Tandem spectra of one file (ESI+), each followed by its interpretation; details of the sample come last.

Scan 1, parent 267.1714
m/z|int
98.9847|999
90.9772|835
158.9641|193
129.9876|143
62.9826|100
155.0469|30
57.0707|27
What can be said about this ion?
Ion formula probably C12H28O4P+. A better scan would help confirm this. Some main peaks are unassigned, so the spectrum may be mixed. Observed at 11.8 min.

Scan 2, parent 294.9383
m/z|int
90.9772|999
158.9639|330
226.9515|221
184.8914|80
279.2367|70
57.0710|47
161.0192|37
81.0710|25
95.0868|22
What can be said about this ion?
Likely inorganic or metal-containing ion. Observed at 11.8 min.

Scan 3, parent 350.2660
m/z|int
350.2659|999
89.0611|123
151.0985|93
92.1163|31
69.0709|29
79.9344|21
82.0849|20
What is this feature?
Fragments with one fitting formula: 89.0611 C4H9O2+, 69.0709 C5H9+. Possible markers: 89.0611 (polyethylene glycol unit). Ranked ion formulas (unconfirmed): C21H36NO3+ (64% of fragment height). Observed at 11.8 min.

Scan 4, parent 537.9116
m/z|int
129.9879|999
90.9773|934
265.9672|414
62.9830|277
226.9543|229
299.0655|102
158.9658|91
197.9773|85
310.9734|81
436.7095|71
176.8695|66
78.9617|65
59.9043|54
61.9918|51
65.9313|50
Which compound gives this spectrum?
Likely inorganic or metal-containing ion. Observed at 11.9 min.

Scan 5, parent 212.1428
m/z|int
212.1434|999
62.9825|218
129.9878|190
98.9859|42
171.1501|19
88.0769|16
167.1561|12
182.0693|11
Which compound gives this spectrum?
Unknown. Observed at 11.8 min.

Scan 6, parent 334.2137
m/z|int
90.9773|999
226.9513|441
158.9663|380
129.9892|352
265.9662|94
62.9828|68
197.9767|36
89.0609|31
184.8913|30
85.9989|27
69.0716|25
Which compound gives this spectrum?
Ion formula probably C18H33KNO2+. Another ion of the same compound would help confirm this. Some main peaks are unassigned, so the spectrum may be mixed. Observed at 11.9 min.

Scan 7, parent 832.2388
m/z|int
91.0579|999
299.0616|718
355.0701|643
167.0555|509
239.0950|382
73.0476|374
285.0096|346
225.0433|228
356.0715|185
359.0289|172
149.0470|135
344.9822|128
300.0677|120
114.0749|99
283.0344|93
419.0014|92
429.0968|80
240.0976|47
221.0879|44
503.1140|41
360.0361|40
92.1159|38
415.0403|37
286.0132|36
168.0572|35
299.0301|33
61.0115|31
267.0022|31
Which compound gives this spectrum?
Likely siloxane background ion. Observed at 11.9 min.

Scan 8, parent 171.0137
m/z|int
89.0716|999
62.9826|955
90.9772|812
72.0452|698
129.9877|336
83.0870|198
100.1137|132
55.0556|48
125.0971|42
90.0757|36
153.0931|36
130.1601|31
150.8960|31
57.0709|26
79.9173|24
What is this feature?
No annotation. Observed at 11.9 min.

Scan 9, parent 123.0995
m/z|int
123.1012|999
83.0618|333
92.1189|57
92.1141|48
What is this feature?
Ion formula probably C8H12N+. What was isolated is the M+1 isotope of that ion. Observed at 11.9 min.

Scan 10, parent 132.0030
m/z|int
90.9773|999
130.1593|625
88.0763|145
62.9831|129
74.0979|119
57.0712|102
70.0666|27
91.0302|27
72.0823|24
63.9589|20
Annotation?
Unknown. Observed at 11.9 min.

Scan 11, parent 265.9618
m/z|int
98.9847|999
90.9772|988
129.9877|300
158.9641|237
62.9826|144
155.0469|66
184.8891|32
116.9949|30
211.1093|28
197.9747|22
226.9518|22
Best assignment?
Likely inorganic or metal-containing ion. Observed at 11.8 min.

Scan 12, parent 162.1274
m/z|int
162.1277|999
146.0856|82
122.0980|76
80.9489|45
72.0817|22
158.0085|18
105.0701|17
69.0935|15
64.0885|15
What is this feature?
Fragments with one fitting formula: 122.0980 C8H12N+, 72.0817 C4H10N+. Observed at 11.9 min.

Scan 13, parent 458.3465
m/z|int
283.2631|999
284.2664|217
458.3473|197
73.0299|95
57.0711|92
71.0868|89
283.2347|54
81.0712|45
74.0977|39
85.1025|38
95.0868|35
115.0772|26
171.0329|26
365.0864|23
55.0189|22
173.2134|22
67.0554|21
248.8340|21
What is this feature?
Ranked ion formulas (unconfirmed): C25H48NO6+ (72% of fragment height). Under C25H48NO6+: fragment formulas: 283.2631 C18H35O2+, 81.0712 C6H9+, 73.0299 C3H5O2+, 71.0868 C5H11+, 57.0711 C4H9+. Observed at 11.8 min.

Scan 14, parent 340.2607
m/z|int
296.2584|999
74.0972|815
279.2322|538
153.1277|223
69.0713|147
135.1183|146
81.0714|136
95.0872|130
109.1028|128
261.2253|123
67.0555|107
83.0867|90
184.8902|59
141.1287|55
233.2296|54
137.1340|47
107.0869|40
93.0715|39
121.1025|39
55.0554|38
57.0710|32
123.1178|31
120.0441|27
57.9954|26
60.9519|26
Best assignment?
Fragments with one fitting formula: 135.1183 C10H15+, 109.1028 C8H13+, 95.0872 C7H11+, 83.0867 C6H11+, 81.0714 C6H9+, 74.0972 C4H12N+, 69.0713 C5H9+, 67.0555 C5H7+. Ranked ion formulas (unconfirmed): C18H34N3O3+ (89% of fragment height). Observed at 11.9 min.

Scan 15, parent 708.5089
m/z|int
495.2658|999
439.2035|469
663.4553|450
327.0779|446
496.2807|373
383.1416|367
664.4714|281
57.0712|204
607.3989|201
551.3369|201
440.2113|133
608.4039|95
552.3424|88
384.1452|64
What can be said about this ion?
Losses from the precursor: C2H7N to 663.4553. Fragments with one fitting formula: 57.0712 C4H9+. Observed at 11.9 min.

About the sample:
Organism listed for the study: Law enforcement seizures, Powder
Study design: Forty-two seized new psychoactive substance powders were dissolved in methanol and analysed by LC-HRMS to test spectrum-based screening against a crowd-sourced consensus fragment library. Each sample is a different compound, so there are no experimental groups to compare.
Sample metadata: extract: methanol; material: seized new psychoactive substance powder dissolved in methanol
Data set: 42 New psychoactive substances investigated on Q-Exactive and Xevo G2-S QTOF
